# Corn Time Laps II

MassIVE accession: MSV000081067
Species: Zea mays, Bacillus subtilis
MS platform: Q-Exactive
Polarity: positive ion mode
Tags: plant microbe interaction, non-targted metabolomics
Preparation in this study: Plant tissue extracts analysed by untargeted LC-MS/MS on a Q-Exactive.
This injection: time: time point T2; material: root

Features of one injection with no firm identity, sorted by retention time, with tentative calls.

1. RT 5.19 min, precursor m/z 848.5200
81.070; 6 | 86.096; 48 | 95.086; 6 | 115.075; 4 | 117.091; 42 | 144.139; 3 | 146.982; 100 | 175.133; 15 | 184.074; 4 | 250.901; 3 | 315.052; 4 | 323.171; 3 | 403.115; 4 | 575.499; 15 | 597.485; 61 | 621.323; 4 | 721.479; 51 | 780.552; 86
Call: By mass alone: 95.086 C7H11+, 86.096 C5H12N+, 81.070 C6H9+. No formula scored well. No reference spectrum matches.

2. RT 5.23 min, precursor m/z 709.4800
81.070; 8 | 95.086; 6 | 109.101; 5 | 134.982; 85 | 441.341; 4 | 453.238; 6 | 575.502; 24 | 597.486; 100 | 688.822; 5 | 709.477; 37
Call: Ion C38H71NaO8P+, likely [M+Na]+ of C38H71O8P; structure open. Class: Glycerophospholipids. Confidence 0.99.
Peaks:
  m/z 81.070 C6H9+
  m/z 95.086 C7H11+
  m/z 109.101 C8H13+
  m/z 134.982 CH5NaO4P+
  m/z 453.238 C22H39NaO6P+
  m/z 709.477 precursor
Possible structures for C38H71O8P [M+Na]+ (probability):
  CCCCCC=CCC=CCCCCCCCC(=O)OC(COC(=O)CCCCCCCCCCCCCCC)COP(=O)(O)OC 0.30
  CCCCCC=CCC=CCCCCCCCC(=O)OCC(COP(=O)(O)OC)OC(=O)CCCCCCCCCCCCCCC (in silico) 0.05
  CCCCCCC=CCC=CCCCCCCCC(=O)OC(COC(=O)CCCCCCCCCCCCCC)COP(=O)(O)OC 0.04
  CCCCCC=CCC=CCCCCCCCCCC(=O)OC(COC(=O)CCCCCCCCCCCCC)COP(=O)(O)OC 0.03
  something else 0.58

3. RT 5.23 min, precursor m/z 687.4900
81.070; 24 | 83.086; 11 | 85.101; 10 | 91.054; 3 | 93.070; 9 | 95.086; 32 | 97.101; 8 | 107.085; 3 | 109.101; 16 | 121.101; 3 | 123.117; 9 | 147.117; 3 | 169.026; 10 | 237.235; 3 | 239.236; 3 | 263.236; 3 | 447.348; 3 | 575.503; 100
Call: By mass alone: 123.117 C9H15+, 109.101 C8H13+, 97.101 C7H13+, 95.086 C7H11+, 93.070 C7H9+, 85.101 C6H13+, 83.086 C6H11+, 81.070 C6H9+. No formula scored well. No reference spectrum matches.

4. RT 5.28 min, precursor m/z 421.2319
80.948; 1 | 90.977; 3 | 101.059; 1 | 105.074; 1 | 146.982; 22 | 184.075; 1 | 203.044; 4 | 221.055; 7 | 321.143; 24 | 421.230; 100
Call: No formula scored well. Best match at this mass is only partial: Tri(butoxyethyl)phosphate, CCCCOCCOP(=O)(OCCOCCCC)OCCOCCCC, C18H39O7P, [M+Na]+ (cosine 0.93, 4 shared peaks).

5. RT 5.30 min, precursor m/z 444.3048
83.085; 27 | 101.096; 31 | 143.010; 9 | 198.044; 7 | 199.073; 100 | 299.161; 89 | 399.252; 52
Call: Ion C20H47NO7P+, likely [M+NH4]+ of C20H43O7P; structure open. Confidence 0.84.
Peaks:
  m/z 83.085 C6H11+
  m/z 101.096 C6H13O+
  m/z 143.010 C2H8O5P+
  m/z 199.073 C6H16O5P+
  m/z 299.161 C12H28O6P+
  m/z 399.252 C18H40O7P+ (C2H7N lost)
Possible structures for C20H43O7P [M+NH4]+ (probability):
  CCCCCCOCCOP(=O)(OCCOCCCC)OCCOCCCC (in silico) 0.10
  something else 0.90

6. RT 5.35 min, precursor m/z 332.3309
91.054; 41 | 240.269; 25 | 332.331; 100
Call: Tentatively Benzyl-dimethyl-tetradecylammonium, CCCCCCCCCCCCCC[N+](C)(C)Cc1ccccc1 or a related isomer (C23H42N, [M]+). Class: Benzene and substituted derivatives. Confidence 0.63.
Peaks:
  m/z 91.054 C7H7+
  m/z 240.269 C16H34N+ (C7H8 lost)
  m/z 332.331 precursor
Possible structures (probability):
  Benzyl-dimethyl-tetradecylammonium, CCCCCCCCCCCCCC[N+](C)(C)Cc1ccccc1 as [M]+ 0.63
  Piptamine(antibiotic), CCCCCCCCCCCCCCCN(C)Cc1ccccc1 as [M+H]+ 0.04
  N-benzylhexadecan-1-amine, CCCCCCCCCCCCCCCCNCc1ccccc1 as [M+H]+ 0.03
  something else 0.30

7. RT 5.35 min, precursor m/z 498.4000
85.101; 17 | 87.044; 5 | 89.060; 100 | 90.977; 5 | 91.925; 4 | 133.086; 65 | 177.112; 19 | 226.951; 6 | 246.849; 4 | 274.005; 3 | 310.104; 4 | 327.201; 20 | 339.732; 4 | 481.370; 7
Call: Tentatively CCCCCCCCCCCOCCOCCOCCOCCOCCOCCOCCO or a related isomer (C25H52O8, [M+NH4]+). Class: Organooxygen compounds. Confidence 0.53.
Peaks:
  m/z 85.101 C6H13+
  m/z 87.044 C4H7O2+
  m/z 89.060 C4H9O2+
  m/z 133.086 C6H13O3+
  m/z 177.112 C8H17O4+
  m/z 327.201 C14H31O8+
Possible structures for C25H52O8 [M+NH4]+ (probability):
  CCCCCCCCCCCOCCOCCOCCOCCOCCOCCOCCO 0.53
  something else 0.47

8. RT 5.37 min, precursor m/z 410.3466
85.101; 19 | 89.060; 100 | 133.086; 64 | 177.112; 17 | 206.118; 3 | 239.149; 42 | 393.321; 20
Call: Tentatively 2-[2-[2-[2-(2-undecoxyethoxy)ethoxy]ethoxy]ethoxy]ethanol, CCCCCCCCCCCOCCOCCOCCOCCOCCO or a related isomer (C21H44O6, [M+NH4]+). Class: Organooxygen compounds. Confidence 0.66.
Peaks:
  m/z 85.101 C6H13+
  m/z 239.149 C10H23O6+
  m/z 393.321 C21H45O6+ (NH3 lost)
Possible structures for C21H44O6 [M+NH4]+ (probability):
  2-[2-[2-[2-(2-undecoxyethoxy)ethoxy]ethoxy]ethoxy]ethanol, CCCCCCCCCCCOCCOCCOCCOCCOCCO 0.66
  CC(C)CCCCCCCCOCCOCCOCCOCCOCCO 0.05
  something else 0.29

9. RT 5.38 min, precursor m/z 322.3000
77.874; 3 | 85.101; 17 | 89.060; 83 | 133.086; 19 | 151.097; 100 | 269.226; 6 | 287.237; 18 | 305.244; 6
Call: By mass alone: 89.060 C4H9O2+, 85.101 C6H13+. No formula scored well. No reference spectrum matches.

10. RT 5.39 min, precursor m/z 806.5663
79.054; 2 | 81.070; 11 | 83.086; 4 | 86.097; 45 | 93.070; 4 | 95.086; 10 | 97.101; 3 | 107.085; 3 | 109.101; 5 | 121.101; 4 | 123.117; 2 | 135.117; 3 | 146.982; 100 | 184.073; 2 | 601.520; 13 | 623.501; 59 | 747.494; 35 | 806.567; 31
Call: Ion C44H82NNaO8P+, likely [M+Na]+ of C44H82NO8P; structure open. Confidence 0.83.
Peaks:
  m/z 81.070 C6H9+
  m/z 86.097 C5H12N+
  m/z 95.086 C7H11+
  m/z 109.101 C8H13+
  m/z 121.101 C9H13+
  m/z 146.982 C2H5NaO4P+
  m/z 747.494 C41H73NaO8P+ (C3H9N lost)
  m/z 806.567 precursor

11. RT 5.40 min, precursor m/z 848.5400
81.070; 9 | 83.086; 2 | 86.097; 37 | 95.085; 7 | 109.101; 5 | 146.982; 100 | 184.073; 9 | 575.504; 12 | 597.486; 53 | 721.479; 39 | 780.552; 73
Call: By mass alone: 109.101 C8H13+, 95.085 C7H11+, 86.097 C5H12N+, 81.070 C6H9+. No formula scored well. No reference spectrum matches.

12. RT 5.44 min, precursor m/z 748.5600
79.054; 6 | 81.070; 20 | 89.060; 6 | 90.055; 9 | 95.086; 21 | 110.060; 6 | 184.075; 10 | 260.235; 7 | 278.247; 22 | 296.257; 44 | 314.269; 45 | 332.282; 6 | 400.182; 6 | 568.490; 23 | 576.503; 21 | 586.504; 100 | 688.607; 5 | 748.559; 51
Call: By mass alone: 95.086 C7H11+, 90.055 C3H8NO2+, 89.060 C4H9O2+, 81.070 C6H9+, 79.054 C6H7+. No formula scored well. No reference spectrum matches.

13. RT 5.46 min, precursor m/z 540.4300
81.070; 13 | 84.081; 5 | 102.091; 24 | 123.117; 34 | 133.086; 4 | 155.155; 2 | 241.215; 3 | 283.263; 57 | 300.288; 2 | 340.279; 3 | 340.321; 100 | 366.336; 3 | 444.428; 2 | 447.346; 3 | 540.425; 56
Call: By mass alone: 123.117 C9H15+, 102.091 C5H12NO+, 81.070 C6H9+. No formula scored well. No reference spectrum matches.

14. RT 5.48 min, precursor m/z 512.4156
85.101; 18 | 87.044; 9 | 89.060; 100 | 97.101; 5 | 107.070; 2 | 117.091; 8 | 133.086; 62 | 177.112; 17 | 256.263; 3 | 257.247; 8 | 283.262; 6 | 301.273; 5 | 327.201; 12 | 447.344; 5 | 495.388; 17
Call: Likely Dodecylheptaglycol, CCCCCCCCCCCCOCCOCCOCCOCCOCCOCCOCCO or a close isomer (C26H54O8, [M+NH4]+). Class: Organooxygen compounds. Confidence 0.70.
Peaks:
  m/z 85.101 C6H13+
  m/z 87.044 C4H7O2+
  m/z 89.060 C4H9O2+
  m/z 97.101 C7H13+
  m/z 117.091 C6H13O2+
  m/z 133.086 C6H13O3+
  m/z 177.112 C8H17O4+
  m/z 257.247 C16H33O2+
  m/z 327.201 C14H31O8+
  m/z 495.388 C26H55O8+ (NH3 lost)
Possible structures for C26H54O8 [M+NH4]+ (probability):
  Dodecylheptaglycol, CCCCCCCCCCCCOCCOCCOCCOCCOCCOCCOCCO 0.70
  something else 0.30

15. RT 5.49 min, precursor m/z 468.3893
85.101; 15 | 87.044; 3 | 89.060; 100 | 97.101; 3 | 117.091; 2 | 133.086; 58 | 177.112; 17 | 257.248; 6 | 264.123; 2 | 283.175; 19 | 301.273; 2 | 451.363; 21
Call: Ion C24H54NO7+, likely [M+NH4]+ of C24H50O7; structure open. Class: Organooxygen compounds. Confidence 0.82.
Peaks:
  m/z 85.101 C6H13+
  m/z 257.248 C16H33O2+
  m/z 283.175 C12H27O7+
  m/z 451.363 C24H51O7+ (NH3 lost)
Possible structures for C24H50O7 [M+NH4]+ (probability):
  Hexaethylene glycol monododecyl ether, CCCCCCCCCCCCOCCOCCOCCOCCOCCOCCO 0.38
  CCCCCCCCCCC(C)OCCOCCOCCOCCOCCOCCO (in silico) 0.05
  something else 0.57

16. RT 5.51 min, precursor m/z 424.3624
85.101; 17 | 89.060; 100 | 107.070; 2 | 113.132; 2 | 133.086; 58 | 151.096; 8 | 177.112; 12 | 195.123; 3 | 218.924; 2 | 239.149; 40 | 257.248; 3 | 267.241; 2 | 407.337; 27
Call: Likely Laureth-5, CCCCCCCCCCCCOCCOCCOCCOCCOCCO or a close isomer (C22H46O6, [M+NH4]+). Class: Organooxygen compounds. Confidence 0.81.
Peaks:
  m/z 85.101 C6H13+
  m/z 151.096 C6H15O4+
  m/z 239.149 C10H23O6+
  m/z 407.337 C22H47O6+ (NH3 lost)
Possible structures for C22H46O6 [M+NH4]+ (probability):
  Laureth-5, CCCCCCCCCCCCOCCOCCOCCOCCOCCO 0.81
  something else 0.19

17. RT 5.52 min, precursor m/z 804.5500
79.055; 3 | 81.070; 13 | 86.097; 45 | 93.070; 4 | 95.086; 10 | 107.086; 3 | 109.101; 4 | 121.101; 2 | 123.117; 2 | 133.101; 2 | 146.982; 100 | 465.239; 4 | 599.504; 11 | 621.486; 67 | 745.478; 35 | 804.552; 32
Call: Tentatively the lipid PC 36:4 (C44H80NO8P, [M+Na]+). Confidence 0.60.
Peaks:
  m/z 81.070 C6H9+
  m/z 86.097 C5H12N+
  m/z 95.086 C7H11+
  m/z 146.982 C2H5NaO4P+
  m/z 745.478 C41H71NaO8P+ (C3H9N lost)
  m/z 804.552 precursor

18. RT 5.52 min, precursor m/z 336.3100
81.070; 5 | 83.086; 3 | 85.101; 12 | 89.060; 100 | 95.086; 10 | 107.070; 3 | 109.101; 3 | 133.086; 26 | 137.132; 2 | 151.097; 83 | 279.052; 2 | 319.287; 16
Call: Likely Triethylene Glycol Monododecyl Ether, CCCCCCCCCCCCOCCOCCOCCO or a close isomer (C18H38O4, [M+NH4]+). Class: Organooxygen compounds. Confidence 0.72.
Peaks:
  m/z 81.070 C6H9+
  m/z 85.101 C6H13+
  m/z 95.086 C7H11+
  m/z 151.097 C6H15O4+
Possible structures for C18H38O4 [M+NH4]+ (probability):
  Triethylene Glycol Monododecyl Ether, CCCCCCCCCCCCOCCOCCOCCO 0.72
  2-[2-[2-(10-methylundecoxy)ethoxy]ethoxy]ethanol, CC(C)CCCCCCCCCOCCOCCOCCO 0.06
  2-[2-[2-(3-methylundecoxy)ethoxy]ethoxy]ethanol, CCCCCCCCC(C)CCOCCOCCOCCO 0.05
  2-[2-[2-(9-methylundecoxy)ethoxy]ethoxy]ethanol, CCC(C)CCCCCCCCOCCOCCOCCO 0.04
  2-[2-[2-(5-methylundecoxy)ethoxy]ethoxy]ethanol, CCCCCCC(C)CCCCOCCOCCOCCO 0.03
  something else 0.10

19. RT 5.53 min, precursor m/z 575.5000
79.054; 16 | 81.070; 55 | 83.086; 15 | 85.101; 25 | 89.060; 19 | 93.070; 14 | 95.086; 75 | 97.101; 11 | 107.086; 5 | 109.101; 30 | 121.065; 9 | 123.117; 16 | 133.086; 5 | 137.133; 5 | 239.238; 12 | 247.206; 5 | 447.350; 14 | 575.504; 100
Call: Ion C37H67O4+, likely [M+H-H2O]+ of C37H68O5; structure open. This scan alone may not settle the call. Confidence 0.72.
Peaks:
  m/z 79.054 C6H7+
  m/z 81.070 C6H9+
  m/z 83.086 C6H11+
  m/z 85.101 C6H13+
  m/z 93.070 C7H9+
  m/z 95.086 C7H11+
  m/z 97.101 C7H13+
  m/z 107.086 C8H11+
  m/z 109.101 C8H13+
  m/z 121.065 C8H9O+
  m/z 123.117 C9H15+
  m/z 137.133 C10H17+
  m/z 239.238 C16H31O+
  m/z 247.206 C17H27O+
  m/z 575.504 precursor

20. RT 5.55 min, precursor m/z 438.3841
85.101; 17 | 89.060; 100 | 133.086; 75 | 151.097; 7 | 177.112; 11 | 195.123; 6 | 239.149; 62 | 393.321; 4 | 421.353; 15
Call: By mass alone: 89.060 C4H9O2+, 85.101 C6H13+. No formula scored well. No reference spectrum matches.

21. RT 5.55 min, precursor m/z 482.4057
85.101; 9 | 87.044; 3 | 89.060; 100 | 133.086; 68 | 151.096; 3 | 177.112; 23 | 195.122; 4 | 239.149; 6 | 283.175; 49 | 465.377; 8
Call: Ion C25H56NO7+, likely [M+NH4]+ of C25H52O7; structure open. Class: Organooxygen compounds. Confidence 0.88.
Peaks:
  m/z 85.101 C6H13+
  m/z 195.122 C8H19O5+
  m/z 239.149 C10H23O6+
  m/z 283.175 C12H27O7+
  m/z 465.377 C25H53O7+ (NH3 lost)
Possible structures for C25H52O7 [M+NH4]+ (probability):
  CCCCCCCCCCCCCOCCOCCOCCOCCOCCOCCO 0.27
  CCCCCCCCCCCC(C)OCCOCCOCCOCCOCCOCCO (in silico) 0.08
  something else 0.65

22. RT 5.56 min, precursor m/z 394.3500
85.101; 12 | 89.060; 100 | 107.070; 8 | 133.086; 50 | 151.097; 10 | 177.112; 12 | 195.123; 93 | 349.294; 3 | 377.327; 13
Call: Tentatively 2-[2-[2-(2-tridecoxyethoxy)ethoxy]ethoxy]ethanol, CCCCCCCCCCCCCOCCOCCOCCOCCO or a related isomer (C21H44O5, [M+NH4]+). Class: Organooxygen compounds. This scan alone may not settle the call. Confidence 0.56.
Peaks:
  m/z 85.101 C6H13+
  m/z 107.070 C4H11O3+
  m/z 151.097 C6H15O4+
  m/z 195.123 C8H19O5+
  m/z 377.327 C21H45O5+ (NH3 lost)
Possible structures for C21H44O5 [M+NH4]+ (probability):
  2-[2-[2-(2-tridecoxyethoxy)ethoxy]ethoxy]ethanol, CCCCCCCCCCCCCOCCOCCOCCOCCO 0.56
  something else 0.44

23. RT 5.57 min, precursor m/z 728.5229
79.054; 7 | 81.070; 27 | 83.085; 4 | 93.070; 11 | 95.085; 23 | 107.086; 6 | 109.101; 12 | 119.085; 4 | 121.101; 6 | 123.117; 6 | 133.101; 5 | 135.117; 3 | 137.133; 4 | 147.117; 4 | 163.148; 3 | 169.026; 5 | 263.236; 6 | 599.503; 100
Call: Best ion formula, uncertain: C40H75NO8P+. Class: Glycerophospholipids. Confidence 0.85.
Peaks:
  m/z 79.054 C6H7+
  m/z 81.070 C6H9+
  m/z 83.085 C6H11+
  m/z 93.070 C7H9+
  m/z 95.085 C7H11+
  m/z 107.086 C8H11+
  m/z 109.101 C8H13+
  m/z 121.101 C9H13+
  m/z 123.117 C9H15+
  m/z 133.101 C10H13+
  m/z 169.026 C4H10O5P+
  m/z 263.236 C18H31O+
  m/z 599.503 C39H67O4+

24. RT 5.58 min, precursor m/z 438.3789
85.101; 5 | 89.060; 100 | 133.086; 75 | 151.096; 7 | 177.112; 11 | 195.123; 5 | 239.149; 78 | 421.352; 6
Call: Ion C23H52NO6+, likely [M+NH4]+ of C23H48O6; structure open. Class: Organooxygen compounds. Confidence 0.89.
Peaks:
  m/z 85.101 C6H13+
  m/z 151.096 C6H15O4+
  m/z 195.123 C8H19O5+
  m/z 239.149 C10H23O6+
  m/z 421.352 C23H49O6+ (NH3 lost)
Possible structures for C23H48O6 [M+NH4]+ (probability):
  2-[2-[2-[2-(2-tridecoxyethoxy)ethoxy]ethoxy]ethoxy]ethanol, CCCCCCCCCCCCCOCCOCCOCCOCCOCCO 0.20
  CCCCCCCCCCCC(C)OCCOCCOCCOCCOCCO (in silico) 0.11
  something else 0.69

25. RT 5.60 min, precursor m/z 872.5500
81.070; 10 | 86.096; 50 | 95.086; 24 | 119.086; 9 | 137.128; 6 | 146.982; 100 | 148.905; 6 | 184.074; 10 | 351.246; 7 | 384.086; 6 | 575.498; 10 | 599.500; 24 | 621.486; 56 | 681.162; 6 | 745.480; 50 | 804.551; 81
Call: By mass alone: 119.086 C9H11+, 95.086 C7H11+, 86.096 C5H12N+, 81.070 C6H9+. No formula scored well. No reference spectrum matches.
